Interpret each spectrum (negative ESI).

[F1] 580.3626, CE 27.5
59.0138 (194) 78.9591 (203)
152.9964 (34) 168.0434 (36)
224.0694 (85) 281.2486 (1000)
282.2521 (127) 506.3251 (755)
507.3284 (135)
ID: Tentatively the lipid LPC 18:1 (C26H52NO7P, [M+CH3COO]-).
Annotated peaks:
  59.0138 C2H3O2-
  78.9591 O3P-
  224.0694 C7H15NO5P-
  281.2486 C18H33O2-
  506.3251 C25H49NO7P-

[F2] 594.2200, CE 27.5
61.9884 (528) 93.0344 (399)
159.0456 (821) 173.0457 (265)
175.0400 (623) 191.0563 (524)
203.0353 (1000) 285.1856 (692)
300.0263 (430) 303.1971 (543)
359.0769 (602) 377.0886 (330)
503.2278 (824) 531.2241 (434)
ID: Ranked ion formulas (unconfirmed): C28H36NO13-, score 0.43. Small ions: 93.0344 C6H5O-.

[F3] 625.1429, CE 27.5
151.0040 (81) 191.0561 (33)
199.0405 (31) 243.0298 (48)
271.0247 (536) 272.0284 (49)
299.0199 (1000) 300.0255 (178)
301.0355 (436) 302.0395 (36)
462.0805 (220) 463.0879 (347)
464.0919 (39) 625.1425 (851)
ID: [M-H]- of C27H30O17; a weak lead is q-Gal-glu, O=c1c(OC2OC(CO)C(O)C(O)C2O)c(-c2ccc(O)c(O)c2)oc2cc(OC3OC(CO)C(O)C(O)C3O)cc(O)c12 or something close to it. Likely class: Flavonoids.
Annotated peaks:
  243.0298 C13H7O5-
  301.0355 C15H9O7-
  462.0805 C21H18O12-•
  463.0879 C21H19O12-
  625.1425 precursor
Ranked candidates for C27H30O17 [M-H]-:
  0.65 q-Gal-glu, O=c1c(OC2OC(CO)C(O)C(O)C2O)c(-c2ccc(O)c(O)c2)oc2cc(OC3OC(CO)C(O)C(O)C3O)cc(O)c12
  0.04 COC1OC(Oc2cc(O)c3c(=O)c(OC4OC(CO)C(O)C(O)C4O)c(-c4ccc(O)c(O)c4)oc3c2)C(O)C(O)C1O
  0.31 other

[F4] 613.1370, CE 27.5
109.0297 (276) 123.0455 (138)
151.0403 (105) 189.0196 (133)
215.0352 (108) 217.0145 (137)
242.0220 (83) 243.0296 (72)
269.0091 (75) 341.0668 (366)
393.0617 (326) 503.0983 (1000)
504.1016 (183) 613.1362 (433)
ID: Best ion formula, uncertain: C33H25O12-.
Annotated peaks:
  109.0297 C6H5O2-
  123.0455 C7H7O2-
  151.0403 C8H7O3-
  215.0352 C12H7O4-
  243.0296 C13H7O5-
  341.0668 C18H13O7-
  393.0617 C21H13O8-
  503.0983 C27H19O10-
  613.1362 precursor

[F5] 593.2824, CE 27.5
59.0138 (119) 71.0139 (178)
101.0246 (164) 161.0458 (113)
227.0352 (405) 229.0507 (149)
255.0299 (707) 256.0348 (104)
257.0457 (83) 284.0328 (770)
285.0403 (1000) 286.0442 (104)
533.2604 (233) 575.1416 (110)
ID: Ranked ion formulas (unconfirmed): C27H45O14-, score 0.38. Small ions: 161.0458 C6H9O5-, 101.0246 C4H5O3-, 71.0139 C3H3O2-, 59.0138 C2H3O2-.

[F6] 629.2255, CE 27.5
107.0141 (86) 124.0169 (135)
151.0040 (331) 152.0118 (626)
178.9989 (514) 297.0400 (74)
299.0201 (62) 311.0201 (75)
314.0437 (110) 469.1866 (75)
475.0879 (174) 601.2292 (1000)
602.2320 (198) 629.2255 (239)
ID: Ranked ion formulas (unconfirmed): C32H37O13-, score 0.56; C33H33N4O9-, score 0.15. The first would be C32H38O13 as [M-H]-. If C32H37O13-: peaks explained: 601.2292 C31H37O12-, 475.0879 C22H19O12-, 469.1866 C26H29O8-, 297.0400 C16H9O6-.

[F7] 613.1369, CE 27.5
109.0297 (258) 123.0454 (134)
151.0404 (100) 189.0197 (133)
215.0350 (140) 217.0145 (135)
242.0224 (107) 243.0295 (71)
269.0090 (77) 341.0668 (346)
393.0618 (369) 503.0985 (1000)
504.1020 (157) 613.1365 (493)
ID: Best ion formula, uncertain: C33H25O12-.
Annotated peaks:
  109.0297 C6H5O2-
  123.0454 C7H7O2-
  151.0404 C8H7O3-
  215.0350 C12H7O4-
  243.0295 C13H7O5-
  341.0668 C18H13O7-
  393.0618 C21H13O8-
  503.0985 C27H19O10-
  613.1365 precursor

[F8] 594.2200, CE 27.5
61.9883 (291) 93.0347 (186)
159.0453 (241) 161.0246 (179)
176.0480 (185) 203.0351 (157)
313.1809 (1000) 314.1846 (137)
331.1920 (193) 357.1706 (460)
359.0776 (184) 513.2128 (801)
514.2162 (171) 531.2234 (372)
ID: Ranked ion formulas (unconfirmed): C28H36NO13-, score 0.41. Small ions: 93.0347 C6H5O-.

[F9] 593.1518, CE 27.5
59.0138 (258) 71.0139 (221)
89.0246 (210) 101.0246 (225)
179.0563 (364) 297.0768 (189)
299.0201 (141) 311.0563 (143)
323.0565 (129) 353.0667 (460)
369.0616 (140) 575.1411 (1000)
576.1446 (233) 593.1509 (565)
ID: [M-H]- of C27H30O15; a weak lead is Vicenin 2, O=c1cc(-c2ccc(O)cc2)oc2c(C3OC(CO)C(O)C(O)C3O)c(O)c(C3OC(CO)C(O)C(O)C3O)c(O)c12 or something close to it.
Annotated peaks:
  59.0138 C2H3O2-
  71.0139 C3H3O2-
  89.0246 C3H5O3-
  101.0246 C4H5O3-
  179.0563 C6H11O6-
  297.0768 C17H13O5-
  311.0563 C17H11O6-
  323.0565 C18H11O6-
  353.0667 C19H13O7-
  369.0616 C19H13O8-
  575.1411 C27H27O14-
  593.1509 precursor

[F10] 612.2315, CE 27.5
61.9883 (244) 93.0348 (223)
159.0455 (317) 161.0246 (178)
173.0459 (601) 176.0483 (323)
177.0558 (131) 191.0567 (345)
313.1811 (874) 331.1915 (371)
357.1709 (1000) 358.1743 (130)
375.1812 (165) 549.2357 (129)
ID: Ranked ion formulas (unconfirmed): C27H39N3O11P-, score 0.23. Small ions: 173.0459 C7H9O5-, 93.0348 C6H5O-.

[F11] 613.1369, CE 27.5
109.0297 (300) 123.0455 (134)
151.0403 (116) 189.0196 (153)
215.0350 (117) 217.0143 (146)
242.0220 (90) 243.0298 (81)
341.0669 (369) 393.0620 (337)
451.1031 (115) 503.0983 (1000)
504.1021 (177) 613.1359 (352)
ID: Best ion formula, uncertain: C33H25O12-.
Annotated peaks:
  109.0297 C6H5O2-
  123.0455 C7H7O2-
  151.0403 C8H7O3-
  215.0350 C12H7O4-
  243.0298 C13H7O5-
  341.0669 C18H13O7-
  393.0620 C21H13O8-
  451.1031 C24H19O9-
  503.0983 C27H19O10-
  613.1359 precursor

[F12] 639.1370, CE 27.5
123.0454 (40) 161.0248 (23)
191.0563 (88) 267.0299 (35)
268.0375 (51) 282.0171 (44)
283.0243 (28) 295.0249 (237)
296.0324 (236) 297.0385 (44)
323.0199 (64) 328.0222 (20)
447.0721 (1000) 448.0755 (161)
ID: C31H27O15-; most likely C31H28O15 as [M-H]-. No structure assigned.
Annotated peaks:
  123.0454 C7H7O2-
  191.0563 C7H11O6-
  447.0721 C24H15O9-

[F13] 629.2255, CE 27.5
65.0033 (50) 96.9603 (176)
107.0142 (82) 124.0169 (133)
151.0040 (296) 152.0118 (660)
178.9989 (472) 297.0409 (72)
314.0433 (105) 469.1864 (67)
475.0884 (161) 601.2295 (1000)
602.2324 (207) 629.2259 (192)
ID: Ranked ion formulas (unconfirmed): C32H37O13-, score 0.62; C33H33N4O9-, score 0.15. The first would be C32H38O13 as [M-H]-. If C32H37O13-: main product ions: 601.2295 C31H37O12-, 475.0884 C22H19O12-, 469.1864 C26H29O8-, 297.0409 C16H9O6-, 65.0033 C4HO-.

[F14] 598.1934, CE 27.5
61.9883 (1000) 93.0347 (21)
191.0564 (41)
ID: Ranked ion formulas (unconfirmed): C30H32NO12-, score 0.40.

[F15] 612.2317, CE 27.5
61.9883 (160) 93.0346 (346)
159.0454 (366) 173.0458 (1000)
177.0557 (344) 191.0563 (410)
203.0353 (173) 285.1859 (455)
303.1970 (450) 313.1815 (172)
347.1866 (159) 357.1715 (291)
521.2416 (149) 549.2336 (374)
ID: Ranked ion formulas (unconfirmed): C27H39N3O11P-, score 0.14. Small ions: 173.0458 C7H9O5-, 93.0346 C6H5O-.

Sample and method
Study organism: Houttuynia cordata
Instrument: Q Exactive
Study: Reference metabolome of Houttuynia cordata, several tissues, redundant spectra removed
